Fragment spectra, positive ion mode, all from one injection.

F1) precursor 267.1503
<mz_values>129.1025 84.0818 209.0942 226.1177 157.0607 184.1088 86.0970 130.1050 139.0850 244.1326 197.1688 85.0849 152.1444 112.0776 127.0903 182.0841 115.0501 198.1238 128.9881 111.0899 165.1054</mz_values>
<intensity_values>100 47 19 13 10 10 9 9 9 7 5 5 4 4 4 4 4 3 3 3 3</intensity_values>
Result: Candidate ion formulas, none certain: C17H19N2O+ 0.72. If right, neutral C17H18N2O, [M+H]+. If C17H19N2O+: fragment formulas: 129.1025 C6H13N2O+, 86.0970 C5H12N+, 84.0818 C5H10N+. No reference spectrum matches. tR 26 s.

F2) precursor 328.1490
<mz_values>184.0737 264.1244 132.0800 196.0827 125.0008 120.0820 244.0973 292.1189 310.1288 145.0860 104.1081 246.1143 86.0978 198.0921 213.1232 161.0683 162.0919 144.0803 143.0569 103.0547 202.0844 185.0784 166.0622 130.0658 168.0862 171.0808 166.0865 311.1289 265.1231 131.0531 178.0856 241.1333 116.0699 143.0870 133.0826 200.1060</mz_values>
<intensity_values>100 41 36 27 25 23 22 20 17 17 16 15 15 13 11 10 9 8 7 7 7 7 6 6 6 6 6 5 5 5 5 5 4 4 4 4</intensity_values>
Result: By mass alone: 130.0658 C9H8N+, 120.0820 C8H10N+, 104.1081 C5H14NO+, 103.0547 C8H7+. Possible markers: 120.0820 (phenylalanine immonium), 104.1081 (choline). No confident formula. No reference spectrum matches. tR 34 s.

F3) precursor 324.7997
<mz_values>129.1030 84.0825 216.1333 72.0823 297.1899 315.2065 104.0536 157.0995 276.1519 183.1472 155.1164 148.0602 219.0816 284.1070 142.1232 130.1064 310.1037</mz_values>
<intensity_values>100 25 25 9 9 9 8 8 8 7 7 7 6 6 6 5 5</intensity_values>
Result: No confident formula. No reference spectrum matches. tR 161 s.

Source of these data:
Source given for the study: food metagenome
MS platform: maXis
Study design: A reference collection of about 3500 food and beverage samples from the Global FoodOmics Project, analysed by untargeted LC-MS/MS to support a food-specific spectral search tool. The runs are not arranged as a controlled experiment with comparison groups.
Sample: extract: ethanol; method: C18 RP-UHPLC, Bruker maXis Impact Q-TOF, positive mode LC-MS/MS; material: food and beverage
Title: Global Foodomics dataset 3500
Keywords: food
